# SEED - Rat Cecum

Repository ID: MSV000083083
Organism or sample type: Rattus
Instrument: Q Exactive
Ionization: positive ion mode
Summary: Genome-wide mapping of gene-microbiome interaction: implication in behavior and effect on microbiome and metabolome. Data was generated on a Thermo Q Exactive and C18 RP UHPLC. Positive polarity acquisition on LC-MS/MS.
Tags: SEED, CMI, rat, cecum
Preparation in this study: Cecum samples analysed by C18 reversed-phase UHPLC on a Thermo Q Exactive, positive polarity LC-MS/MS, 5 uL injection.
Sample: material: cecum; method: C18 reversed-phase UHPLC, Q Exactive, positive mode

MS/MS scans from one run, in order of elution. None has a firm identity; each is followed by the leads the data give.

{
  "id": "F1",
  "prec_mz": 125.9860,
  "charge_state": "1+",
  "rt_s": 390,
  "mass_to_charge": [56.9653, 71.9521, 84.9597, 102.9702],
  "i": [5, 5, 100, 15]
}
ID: Likely calcium adduct ion: CaC3H4NO2+. (p = 0.65)

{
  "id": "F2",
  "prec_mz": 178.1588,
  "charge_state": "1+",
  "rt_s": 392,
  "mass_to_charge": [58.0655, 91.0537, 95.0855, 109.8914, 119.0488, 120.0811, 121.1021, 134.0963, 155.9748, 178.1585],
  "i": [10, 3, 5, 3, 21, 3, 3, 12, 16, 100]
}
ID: Tentative composition C12H20N+.

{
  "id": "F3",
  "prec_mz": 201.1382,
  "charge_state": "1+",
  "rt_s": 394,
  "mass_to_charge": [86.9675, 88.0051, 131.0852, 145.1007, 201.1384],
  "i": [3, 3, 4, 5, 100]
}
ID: [M+H]+ of C13H16N2, probably tetrahydrozoline, c1ccc2c(c1)CCCC2C1=NCCN1. Class: Tetralins. (p = 0.71).
Peak formulas, by exact mass: m/z 131.0852 C10H11+ from *C1CCCc2ccccc21; m/z 145.1007 C11H13+ (C2H4N2 lost); m/z 201.1384 precursor
Possible structures for C13H16N2 [M+H]+ (probability): tetrahydrozoline, c1ccc2c(c1)CCCC2C1=NCCN1, p=71%; c1cc2c(c(C3=NCCN3)c1)CCCC2, p=8%; Cc1ccc2c(c1)CCC1(CN=CN1)C2, p=4%; other, p=17%

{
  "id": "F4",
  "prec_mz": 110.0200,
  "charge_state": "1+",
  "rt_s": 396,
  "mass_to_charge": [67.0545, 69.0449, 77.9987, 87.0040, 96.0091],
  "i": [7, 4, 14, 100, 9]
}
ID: Likely magnesium adduct ion: MgC2H4N3O+. This scan alone may not settle the call. (p = 0.90)

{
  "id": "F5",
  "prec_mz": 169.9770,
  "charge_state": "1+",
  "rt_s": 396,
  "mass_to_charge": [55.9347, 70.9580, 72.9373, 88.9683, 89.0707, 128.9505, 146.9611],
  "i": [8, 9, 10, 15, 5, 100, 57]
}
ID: Reads as inorganic or metal-containing ion. (p = 0.80)

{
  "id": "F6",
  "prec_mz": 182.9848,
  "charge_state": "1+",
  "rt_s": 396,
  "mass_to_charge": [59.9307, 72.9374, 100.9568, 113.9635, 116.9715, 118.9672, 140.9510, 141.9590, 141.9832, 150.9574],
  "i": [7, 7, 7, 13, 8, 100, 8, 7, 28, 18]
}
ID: Reads as inorganic or metal-containing ion. (p = 0.80)

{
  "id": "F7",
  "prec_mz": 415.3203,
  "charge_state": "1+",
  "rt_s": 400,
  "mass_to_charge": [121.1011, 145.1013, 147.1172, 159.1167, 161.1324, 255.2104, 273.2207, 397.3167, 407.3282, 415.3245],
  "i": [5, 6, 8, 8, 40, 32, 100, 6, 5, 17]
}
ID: Likely formula C27H42O3 ([M+H]+, ion C27H43O3+). (p = 0.76).
Peak formulas, by exact mass: m/z 121.1011 C9H13+; m/z 145.1013 C11H13+; m/z 147.1172 C11H15+; m/z 159.1167 C12H15+; m/z 161.1324 C12H17+; m/z 255.2104 C19H27+; m/z 273.2207 C19H29O+; m/z 415.3245 precursor
Possible structures for C27H42O3 [M+H]+ (probability): CC1COC23OC4CC5C6CCC7CC(O)CCC7(C)C6CCC5(C)C4C2(C)C3C1, p=8%; CC1C=CC2(OC1)OC1CC3C4CCC5CC(O)CCC5(C)C4CCC3(C)C1C2C (in silico), p=7%; other, p=85%

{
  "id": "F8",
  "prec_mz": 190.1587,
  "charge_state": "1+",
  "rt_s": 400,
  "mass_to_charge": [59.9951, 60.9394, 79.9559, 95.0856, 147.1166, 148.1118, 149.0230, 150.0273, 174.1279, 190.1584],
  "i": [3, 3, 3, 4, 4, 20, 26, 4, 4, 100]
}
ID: Tentative composition C13H20N+.
